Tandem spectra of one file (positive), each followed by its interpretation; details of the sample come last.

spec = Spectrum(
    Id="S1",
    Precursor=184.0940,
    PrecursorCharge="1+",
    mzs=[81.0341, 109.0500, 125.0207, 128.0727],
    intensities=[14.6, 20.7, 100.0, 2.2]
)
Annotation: C7H15NNaO3+; most likely C7H15NO3 as [M+Na]+. No structure assigned. Likely class: Organonitrogen compounds. Another ion of the same compound would help confirm this. Eluted at 20.3 min.
Assigned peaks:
- 125.0207 C4H6NaO3+ (C3H9N lost)
- 81.0341 C5H5O+

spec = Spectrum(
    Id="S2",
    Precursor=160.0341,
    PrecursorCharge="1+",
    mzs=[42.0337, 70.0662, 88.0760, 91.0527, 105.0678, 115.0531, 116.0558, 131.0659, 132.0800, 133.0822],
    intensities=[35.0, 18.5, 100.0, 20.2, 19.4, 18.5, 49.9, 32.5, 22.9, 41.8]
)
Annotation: Formula: undetermined. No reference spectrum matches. Eluted at 20.5 min.

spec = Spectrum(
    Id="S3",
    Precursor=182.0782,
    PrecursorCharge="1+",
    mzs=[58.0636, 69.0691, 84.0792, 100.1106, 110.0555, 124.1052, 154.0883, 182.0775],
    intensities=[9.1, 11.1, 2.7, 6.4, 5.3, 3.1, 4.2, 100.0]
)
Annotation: Tentative composition C7H13NNaO3+. A better scan would help confirm this. Eluted at 19.7 min.

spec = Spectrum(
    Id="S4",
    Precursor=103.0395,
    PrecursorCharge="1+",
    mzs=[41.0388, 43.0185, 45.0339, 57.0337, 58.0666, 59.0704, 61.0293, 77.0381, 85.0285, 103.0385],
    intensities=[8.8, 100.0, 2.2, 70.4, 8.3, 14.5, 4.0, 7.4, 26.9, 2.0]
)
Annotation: Tentatively Acetoacetic acid, CC(=O)CC(=O)O (C4H6O3, [M+H]+). Eluted at 20.8 min.
Candidates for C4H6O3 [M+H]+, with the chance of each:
- Acetoacetic acid, CC(=O)CC(=O)O: 0.61
- none of these: 0.39
Assigned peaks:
- 103.0385 C4H7O3+ precursor
- 85.0285 C4H5O2+ (H2O lost)
- 61.0293 C2H5O2+ (C2H2O lost)
- 57.0337 C3H5O+ (CH2O2 lost)
- 43.0185 C2H3O+ (C2H4O2 lost)
- 41.0388 C3H5+ (CH2O3 lost)

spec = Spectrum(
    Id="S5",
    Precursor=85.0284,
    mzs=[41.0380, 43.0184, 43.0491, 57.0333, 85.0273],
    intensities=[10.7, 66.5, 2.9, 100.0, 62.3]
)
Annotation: The ion is C4H5O2+. A better scan would help confirm this. Eluted at 21.2 min.
Assigned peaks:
- 85.0273 C4H5O2+ precursor
- 57.0333 C3H5O+ (CO lost)
- 43.0184 C2H3O+ (C2H2O lost)
- 41.0380 C3H5+ (CO2 lost)

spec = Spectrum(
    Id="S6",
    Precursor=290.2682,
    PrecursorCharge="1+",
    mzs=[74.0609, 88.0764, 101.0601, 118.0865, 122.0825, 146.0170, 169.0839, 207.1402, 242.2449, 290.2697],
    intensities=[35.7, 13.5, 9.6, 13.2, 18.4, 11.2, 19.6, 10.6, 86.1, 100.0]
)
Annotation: The ion is C16H36NO3+. A better scan would help confirm this. Eluted at 21.7 min.

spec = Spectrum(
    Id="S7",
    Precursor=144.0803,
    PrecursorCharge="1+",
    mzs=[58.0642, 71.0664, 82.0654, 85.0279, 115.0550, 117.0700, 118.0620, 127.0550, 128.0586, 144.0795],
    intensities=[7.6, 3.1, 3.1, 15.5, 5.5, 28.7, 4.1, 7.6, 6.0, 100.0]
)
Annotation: The ion is C10H10N+. Eluted at 19.8 min.

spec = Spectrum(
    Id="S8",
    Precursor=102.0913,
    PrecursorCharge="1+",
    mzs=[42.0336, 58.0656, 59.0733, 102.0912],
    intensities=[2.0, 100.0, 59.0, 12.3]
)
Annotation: [M]+ of C5H12NO; probably Glycine betaine aldehyde, C[N+](C)(C)CC=O or a near isomer. Eluted at 20.5 min.
Candidates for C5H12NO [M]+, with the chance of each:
- Glycine betaine aldehyde, C[N+](C)(C)CC=O: 0.47
- none of these: 0.53
Assigned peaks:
- 102.0912 C5H12NO+ precursor
- 58.0656 C3H8N+ (C2H4O lost)

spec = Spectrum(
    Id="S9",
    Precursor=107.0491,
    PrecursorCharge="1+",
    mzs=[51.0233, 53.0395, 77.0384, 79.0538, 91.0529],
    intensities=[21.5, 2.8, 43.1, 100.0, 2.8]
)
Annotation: Tentative composition C7H7O+. Eluted at 19.4 min.
Assigned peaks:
- 79.0538 C6H7+ (CO lost)
- 77.0384 C6H5+ (CH2O lost)
- 51.0233 C4H3+ (C3H4O lost)

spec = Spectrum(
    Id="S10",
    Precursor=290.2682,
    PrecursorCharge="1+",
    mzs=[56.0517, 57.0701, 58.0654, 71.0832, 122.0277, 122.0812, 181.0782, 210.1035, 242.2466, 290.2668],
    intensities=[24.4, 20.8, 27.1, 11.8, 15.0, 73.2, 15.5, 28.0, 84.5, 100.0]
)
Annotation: C16H36NO3+; most likely C16H35NO3 as [M+H]+. No structure assigned. Eluted at 21.2 min.
Candidates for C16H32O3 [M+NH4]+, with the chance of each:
- hydroxyhexadecanoate, CCCCCCCCCCCCCCC(O)C(=O)O: 0.13
- none of these: 0.87
Assigned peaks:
- 290.2668 C16H36NO3+ precursor
- 242.2466 C15H32NO+ (CH4O2 lost)
- 122.0812 C4H12NO3+
- 58.0654 C3H8N+
- 57.0701 C4H9+

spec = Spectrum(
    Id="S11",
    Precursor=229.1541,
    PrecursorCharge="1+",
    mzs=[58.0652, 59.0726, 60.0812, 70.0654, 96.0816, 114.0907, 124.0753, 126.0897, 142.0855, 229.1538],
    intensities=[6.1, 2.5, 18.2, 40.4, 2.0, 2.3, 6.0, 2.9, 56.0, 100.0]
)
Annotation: Tentatively Tmap, CC(C(=O)N1CCCC1C(=O)[O-])[N+](C)(C)C (C11H21N2O3, [M]+). Likely class: Carboxylic acids and derivatives. Eluted at 21.4 min.
Candidates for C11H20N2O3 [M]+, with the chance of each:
- Tmap, CC(C(=O)N1CCCC1C(=O)[O-])[N+](C)(C)C: 0.70
- none of these: 0.30
Assigned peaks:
- 229.1538 C11H21N2O3+ precursor
- 142.0855 C7H12NO2+ (C4H9NO lost)
- 124.0753 C7H10NO+
- 114.0907 C6H12NO+
- 70.0654 C4H8N+
- 60.0812 C3H10N+
- 58.0652 C3H8N+

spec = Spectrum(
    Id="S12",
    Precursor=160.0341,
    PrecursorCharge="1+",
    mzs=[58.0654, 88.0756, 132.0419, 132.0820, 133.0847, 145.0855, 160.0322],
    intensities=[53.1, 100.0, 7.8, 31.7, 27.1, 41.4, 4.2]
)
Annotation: Formula: undetermined. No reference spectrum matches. Eluted at 21.0 min.

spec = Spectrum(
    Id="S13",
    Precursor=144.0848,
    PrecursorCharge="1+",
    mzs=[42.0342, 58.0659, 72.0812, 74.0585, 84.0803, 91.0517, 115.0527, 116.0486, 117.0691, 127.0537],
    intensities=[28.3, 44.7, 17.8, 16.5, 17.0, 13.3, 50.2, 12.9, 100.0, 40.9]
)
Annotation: By mass alone: 84.0803 C5H10N+, 72.0812 C4H10N+, 58.0659 C3H8N+, 42.0342 C2H4N+. Commonly read as 84.0803 (lysine or pipecolate immonium), though other structures fit. Formula: undetermined. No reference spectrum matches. Eluted at 19.9 min.

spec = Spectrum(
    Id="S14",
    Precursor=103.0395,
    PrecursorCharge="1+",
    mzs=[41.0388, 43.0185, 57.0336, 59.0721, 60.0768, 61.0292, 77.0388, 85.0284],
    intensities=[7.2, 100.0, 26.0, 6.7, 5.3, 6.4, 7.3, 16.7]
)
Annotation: Tentatively Acetoacetic acid, CC(=O)CC(=O)O (C4H6O3, [M+H]+). Eluted at 20.2 min.
Candidates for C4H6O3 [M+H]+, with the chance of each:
- Acetoacetic acid, CC(=O)CC(=O)O: 0.61
- none of these: 0.39
Assigned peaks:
- 85.0284 C4H5O2+ (H2O lost)
- 61.0292 C2H5O2+ (C2H2O lost)
- 57.0336 C3H5O+ (CH2O2 lost)
- 43.0185 C2H3O+ (C2H4O2 lost)
- 41.0388 C3H5+ (CH2O3 lost)

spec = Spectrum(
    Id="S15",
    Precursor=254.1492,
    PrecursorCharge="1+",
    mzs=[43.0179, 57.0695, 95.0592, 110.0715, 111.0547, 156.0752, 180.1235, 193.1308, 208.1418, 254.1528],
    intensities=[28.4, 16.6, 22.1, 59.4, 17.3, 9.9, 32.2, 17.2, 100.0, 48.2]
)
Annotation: Tentative composition C12H20N3O3+. A better scan would help confirm this. Eluted at 21.8 min.

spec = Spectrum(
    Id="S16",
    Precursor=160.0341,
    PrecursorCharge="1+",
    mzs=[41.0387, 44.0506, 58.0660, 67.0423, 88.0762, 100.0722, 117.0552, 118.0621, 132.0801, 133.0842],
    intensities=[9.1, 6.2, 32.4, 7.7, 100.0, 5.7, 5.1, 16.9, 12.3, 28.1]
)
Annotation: Formula: undetermined. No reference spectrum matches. Eluted at 19.9 min.

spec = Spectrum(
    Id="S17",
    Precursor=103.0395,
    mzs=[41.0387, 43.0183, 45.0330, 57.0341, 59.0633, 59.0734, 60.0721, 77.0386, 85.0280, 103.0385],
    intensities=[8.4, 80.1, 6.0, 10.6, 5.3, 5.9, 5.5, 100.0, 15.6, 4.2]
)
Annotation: The ion is C4H7O3+. Eluted at 19.6 min.
Assigned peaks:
- 103.0385 C4H7O3+ precursor
- 85.0280 C4H5O2+ (H2O lost)
- 57.0341 C3H5O+ (CH2O2 lost)
- 45.0330 C2H5O+ (C2H2O2 lost)
- 43.0183 C2H3O+ (C2H4O2 lost)
- 41.0387 C3H5+ (CH2O3 lost)

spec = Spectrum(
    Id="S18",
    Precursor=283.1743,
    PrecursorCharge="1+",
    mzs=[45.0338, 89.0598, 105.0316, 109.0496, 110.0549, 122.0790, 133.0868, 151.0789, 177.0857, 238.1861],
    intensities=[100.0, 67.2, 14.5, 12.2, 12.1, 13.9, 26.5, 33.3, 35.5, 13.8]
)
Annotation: [M+H]+ of C12H26O7, probably Hexaethylene glycol, OCCOCCOCCOCCOCCOCCO. Likely class: Organooxygen compounds. A better scan would help confirm this. Eluted at 20.0 min.
Candidates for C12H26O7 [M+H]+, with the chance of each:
- Hexaethylene glycol, OCCOCCOCCOCCOCCOCCO: 0.74
- none of these: 0.26
Assigned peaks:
- 133.0868 C6H13O3+
- 109.0496 C3H9O4+
- 89.0598 C4H9O2+
- 45.0338 C2H5O+

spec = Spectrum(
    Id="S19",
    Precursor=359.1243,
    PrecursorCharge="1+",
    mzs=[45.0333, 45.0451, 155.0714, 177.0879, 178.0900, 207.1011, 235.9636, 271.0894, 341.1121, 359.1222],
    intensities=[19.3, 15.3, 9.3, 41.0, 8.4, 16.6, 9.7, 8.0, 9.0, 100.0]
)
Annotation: By mass alone: 45.0333 C2H5O+. Formula: undetermined. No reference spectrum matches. Eluted at 21.3 min.

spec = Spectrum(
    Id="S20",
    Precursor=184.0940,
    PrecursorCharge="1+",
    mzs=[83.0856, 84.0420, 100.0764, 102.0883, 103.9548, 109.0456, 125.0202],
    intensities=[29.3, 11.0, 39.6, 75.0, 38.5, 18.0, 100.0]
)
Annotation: C7H15NNaO3+; most likely C7H15NO3 as [M+Na]+. No structure assigned. Likely class: Organonitrogen compounds. Another ion of the same compound would help confirm this. Eluted at 21.5 min.
Assigned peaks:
- 125.0202 C4H6NaO3+ (C3H9N lost)
- 100.0764 C5H10NO+ (C2H5NaO2 lost)
- 84.0420 C2H7NNaO+
- 83.0856 C6H11+

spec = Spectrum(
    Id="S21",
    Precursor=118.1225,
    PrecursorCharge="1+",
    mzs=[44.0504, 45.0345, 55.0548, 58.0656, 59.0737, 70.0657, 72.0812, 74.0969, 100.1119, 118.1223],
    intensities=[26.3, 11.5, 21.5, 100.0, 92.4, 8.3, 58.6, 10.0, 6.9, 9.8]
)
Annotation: [M+H]+ of C6H15NO, probably N,N-Diethylethanolamine, CCN(CC)CCO. Likely class: Organonitrogen compounds. Eluted at 21.6 min.
Candidates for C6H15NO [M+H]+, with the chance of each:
- N,N-Diethylethanolamine, CCN(CC)CCO: 0.79
- none of these: 0.21
Assigned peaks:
- 118.1223 C6H16NO+ precursor
- 100.1119 C6H14N+ (H2O lost)
- 74.0969 C4H12N+ (C2H4O lost)
- 72.0812 C4H10N+ (C2H6O lost)
- 70.0657 C4H8N+ (C2H8O lost)
- 58.0656 C3H8N+ (C3H8O lost)
- 55.0548 C4H7+ (C2H9NO lost)
- 45.0345 C2H5O+ (C4H11N lost)
- 44.0504 C2H6N+ (C4H10O lost)

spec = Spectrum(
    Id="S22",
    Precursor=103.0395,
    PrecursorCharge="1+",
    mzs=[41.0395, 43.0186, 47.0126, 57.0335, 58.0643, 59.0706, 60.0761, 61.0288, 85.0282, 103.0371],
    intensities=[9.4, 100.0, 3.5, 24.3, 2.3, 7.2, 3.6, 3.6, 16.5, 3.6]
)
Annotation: Tentatively Acetoacetic acid, CC(=O)CC(=O)O (C4H6O3, [M+H]+). Eluted at 21.9 min.
Candidates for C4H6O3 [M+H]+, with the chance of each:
- Acetoacetic acid, CC(=O)CC(=O)O: 0.61
- none of these: 0.39
Assigned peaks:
- 85.0282 C4H5O2+ (H2O lost)
- 57.0335 C3H5O+ (CH2O2 lost)
- 43.0186 C2H3O+ (C2H4O2 lost)
- 41.0395 C3H5+ (CH2O3 lost)

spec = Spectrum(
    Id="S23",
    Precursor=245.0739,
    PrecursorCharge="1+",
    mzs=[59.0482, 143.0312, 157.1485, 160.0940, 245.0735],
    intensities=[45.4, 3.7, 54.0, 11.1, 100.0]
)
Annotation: Tentative composition C7H14N2NaO6+. A better scan would help confirm this. Eluted at 20.9 min.

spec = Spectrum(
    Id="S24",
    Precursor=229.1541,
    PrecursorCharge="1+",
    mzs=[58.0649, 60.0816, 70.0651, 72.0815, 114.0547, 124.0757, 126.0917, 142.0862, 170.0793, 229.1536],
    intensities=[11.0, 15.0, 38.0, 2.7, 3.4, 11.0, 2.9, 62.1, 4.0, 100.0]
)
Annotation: Tentatively Tmap, CC(C(=O)N1CCCC1C(=O)[O-])[N+](C)(C)C (C11H21N2O3, [M]+). Likely class: Carboxylic acids and derivatives. Eluted at 20.8 min.
Candidates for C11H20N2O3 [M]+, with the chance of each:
- Tmap, CC(C(=O)N1CCCC1C(=O)[O-])[N+](C)(C)C: 0.70
- none of these: 0.30
Assigned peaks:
- 229.1536 C11H21N2O3+ precursor
- 142.0862 C7H12NO2+ (C4H9NO lost)
- 126.0917 C7H12NO+
- 124.0757 C7H10NO+
- 114.0547 C5H8NO2+
- 72.0815 C4H10N+
- 70.0651 C4H8N+
- 60.0816 C3H10N+
- 58.0649 C3H8N+

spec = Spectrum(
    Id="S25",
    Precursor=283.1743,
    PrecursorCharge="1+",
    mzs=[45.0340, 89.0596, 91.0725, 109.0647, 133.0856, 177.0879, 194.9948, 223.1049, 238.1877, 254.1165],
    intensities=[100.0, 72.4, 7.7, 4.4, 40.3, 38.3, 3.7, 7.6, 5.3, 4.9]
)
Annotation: Tentatively Hexaethylene glycol, OCCOCCOCCOCCOCCOCCO (C12H26O7, [M+H]+). Likely class: Organooxygen compounds. Eluted at 21.5 min.
Candidates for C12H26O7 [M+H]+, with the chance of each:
- Hexaethylene glycol, OCCOCCOCCOCCOCCOCCO: 0.68
- none of these: 0.32
Assigned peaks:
- 133.0856 C6H13O3+
- 109.0647 C7H9O+
- 89.0596 C4H9O2+
- 45.0340 C2H5O+

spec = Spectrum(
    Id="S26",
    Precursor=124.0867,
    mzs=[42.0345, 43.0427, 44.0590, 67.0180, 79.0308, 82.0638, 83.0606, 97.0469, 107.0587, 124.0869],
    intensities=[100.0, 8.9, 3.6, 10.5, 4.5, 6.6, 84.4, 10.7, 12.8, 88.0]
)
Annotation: The ion is C6H10N3+. A better scan would help confirm this. Eluted at 20.3 min.
Assigned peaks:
- 124.0869 C6H10N3+ precursor
- 83.0606 C4H7N2+ (C2H3N lost)
- 42.0345 C2H4N+ (C4H6N2 lost)

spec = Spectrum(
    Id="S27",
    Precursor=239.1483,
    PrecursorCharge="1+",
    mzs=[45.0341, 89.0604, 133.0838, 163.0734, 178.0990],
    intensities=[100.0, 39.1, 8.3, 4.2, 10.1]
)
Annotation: [M+H]+ of C10H22O6; probably pentaethylene glycol, OCCOCCOCCOCCOCCO or a near isomer. Likely class: Organooxygen compounds. Eluted at 19.9 min.
Candidates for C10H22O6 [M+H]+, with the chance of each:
- pentaethylene glycol, OCCOCCOCCOCCOCCO: 0.38
- none of these: 0.62
Assigned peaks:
- 89.0604 C4H9O2+
- 45.0341 C2H5O+

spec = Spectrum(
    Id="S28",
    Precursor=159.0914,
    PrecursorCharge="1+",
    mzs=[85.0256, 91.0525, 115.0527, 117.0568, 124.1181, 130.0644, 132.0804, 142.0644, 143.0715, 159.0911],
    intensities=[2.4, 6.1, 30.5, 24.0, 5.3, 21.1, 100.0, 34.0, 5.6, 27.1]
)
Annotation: C10H11N2+; most likely C10H10N2 as [M+H]+. No structure assigned. Eluted at 20.5 min.
Candidates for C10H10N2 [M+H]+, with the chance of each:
- 1,2,3,4-tetrahydropyrrolo[2,3-b]indole, c1ccc2c3c([nH]c2c1)NCC3: 0.15
- none of these: 0.85
Assigned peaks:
- 159.0911 C10H11N2+ precursor
- 142.0644 C10H8N+ (NH3 lost)
- 132.0804 C9H10N+ (HCN lost)
- 130.0644 C9H8N+ (CH3N lost)
- 117.0568 C8H7N+•

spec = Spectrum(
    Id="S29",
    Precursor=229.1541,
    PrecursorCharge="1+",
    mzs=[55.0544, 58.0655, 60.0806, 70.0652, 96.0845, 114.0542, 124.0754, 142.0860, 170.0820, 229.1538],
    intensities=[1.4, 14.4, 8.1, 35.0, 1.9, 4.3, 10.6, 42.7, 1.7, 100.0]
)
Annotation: Tentatively Tmap, CC(C(=O)N1CCCC1C(=O)[O-])[N+](C)(C)C (C11H21N2O3, [M]+). Likely class: Carboxylic acids and derivatives. Eluted at 19.7 min.
Candidates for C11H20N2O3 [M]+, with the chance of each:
- Tmap, CC(C(=O)N1CCCC1C(=O)[O-])[N+](C)(C)C: 0.70
- none of these: 0.30
Assigned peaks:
- 229.1538 C11H21N2O3+ precursor
- 170.0820 C8H12NO3+ (C3H9N lost)
- 142.0860 C7H12NO2+ (C4H9NO lost)
- 124.0754 C7H10NO+
- 114.0542 C5H8NO2+
- 70.0652 C4H8N+
- 60.0806 C3H10N+
- 58.0655 C3H8N+

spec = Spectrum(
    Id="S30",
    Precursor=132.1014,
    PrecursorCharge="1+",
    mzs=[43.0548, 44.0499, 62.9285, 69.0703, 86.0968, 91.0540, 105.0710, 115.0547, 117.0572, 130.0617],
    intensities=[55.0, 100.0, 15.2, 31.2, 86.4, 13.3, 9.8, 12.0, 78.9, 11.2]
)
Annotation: [M+H]+ of C6H13NO2; probably Leucine, CC(C)CC(N)C(=O)O or a near isomer. Likely class: Carboxylic acids and derivatives. Eluted at 19.6 min.
Candidates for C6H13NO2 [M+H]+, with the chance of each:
- Leucine, CC(C)CC(N)C(=O)O: 0.78
- none of these: 0.22
Assigned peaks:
- 86.0968 C5H12N+ (CH2O2 lost)
- 69.0703 C5H9+ (CH5NO2 lost)
- 44.0499 C2H6N+ (C4H8O2 lost)
- 43.0548 C3H7+ (C3H7NO2 lost)

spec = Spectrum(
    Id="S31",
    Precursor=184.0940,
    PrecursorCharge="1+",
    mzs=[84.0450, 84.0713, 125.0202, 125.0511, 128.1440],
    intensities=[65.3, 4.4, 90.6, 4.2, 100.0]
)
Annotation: C7H15NNaO3+; most likely C7H15NO3 as [M+Na]+. No structure assigned. Likely class: Organonitrogen compounds. Another ion of the same compound would help confirm this. Eluted at 19.8 min.
Assigned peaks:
- 125.0202 C4H6NaO3+ (C3H9N lost)
- 84.0450 C4H6NO+

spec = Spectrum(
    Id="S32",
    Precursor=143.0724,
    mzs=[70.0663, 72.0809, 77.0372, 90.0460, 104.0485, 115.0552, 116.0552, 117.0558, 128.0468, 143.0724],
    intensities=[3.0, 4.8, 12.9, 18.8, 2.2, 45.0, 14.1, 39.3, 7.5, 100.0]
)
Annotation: By mass alone: 115.0552 C9H7+. Formula: undetermined. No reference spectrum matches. Eluted at 20.4 min.

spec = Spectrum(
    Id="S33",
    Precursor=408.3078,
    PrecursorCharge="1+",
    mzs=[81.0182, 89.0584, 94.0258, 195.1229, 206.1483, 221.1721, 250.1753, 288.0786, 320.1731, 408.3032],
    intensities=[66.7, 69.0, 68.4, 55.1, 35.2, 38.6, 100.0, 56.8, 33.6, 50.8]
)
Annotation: Formula: undetermined. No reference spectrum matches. Eluted at 21.8 min.

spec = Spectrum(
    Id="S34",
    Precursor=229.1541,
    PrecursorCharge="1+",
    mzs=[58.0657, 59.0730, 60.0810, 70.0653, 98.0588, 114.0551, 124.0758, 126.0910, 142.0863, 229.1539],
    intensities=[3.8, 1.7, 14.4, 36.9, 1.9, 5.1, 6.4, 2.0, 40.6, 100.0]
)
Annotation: [M]+ of C11H21N2O3, probably Tmap, CC(C(=O)N1CCCC1C(=O)[O-])[N+](C)(C)C. Likely class: Carboxylic acids and derivatives. Eluted at 20.2 min.
Candidates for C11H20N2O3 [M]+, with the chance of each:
- Tmap, CC(C(=O)N1CCCC1C(=O)[O-])[N+](C)(C)C: 0.70
- none of these: 0.30
Assigned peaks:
- 229.1539 C11H21N2O3+ precursor
- 142.0863 C7H12NO2+ (C4H9NO lost)
- 126.0910 C7H12NO+
- 124.0758 C7H10NO+
- 114.0551 C5H8NO2+
- 70.0653 C4H8N+ pyrrolinium (proline/pyrrolidine immonium)
- 60.0810 C3H10N+ protonated trimethylamine
- 58.0657 C3H8N+

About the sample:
Sample origin: Homo sapiens
Acquired on: 6545 Q-TOF LC/MS
Dose: 12 uL injection
Dataset: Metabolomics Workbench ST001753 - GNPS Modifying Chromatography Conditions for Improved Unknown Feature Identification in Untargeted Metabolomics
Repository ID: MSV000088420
